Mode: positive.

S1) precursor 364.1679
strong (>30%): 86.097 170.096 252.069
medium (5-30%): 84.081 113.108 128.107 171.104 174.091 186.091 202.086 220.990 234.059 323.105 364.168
Ion C18H26N3O3S+, likely [M+H]+ of C18H25N3O3S; structure open. Elutes at 14.4 min.
Fragment ions: m/z 364.168 C18H26N3O3S+ (precursor); m/z 252.069 C12H14NO3S+ (C6H12N2 lost); m/z 234.059 C12H12NO2S+ (C6H14N2O lost); m/z 202.086 C12H12NO2+ (C6H14N2OS lost); m/z 186.091 C12H12NO+ (C6H14N2O2S lost); m/z 174.091 C11H12NO+ (C7H14N2O2S lost); m/z 171.104 C12H13N+•; m/z 170.096 C12H12N+ (C6H14N2O3S lost); m/z 128.107 C7H14NO+; m/z 113.108 C6H13N2+; m/z 86.097 C5H12N+; m/z 84.081 C5H10N+

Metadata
Source given for the study: environmental samples
This injection: method: carboxylic derivatization
Study: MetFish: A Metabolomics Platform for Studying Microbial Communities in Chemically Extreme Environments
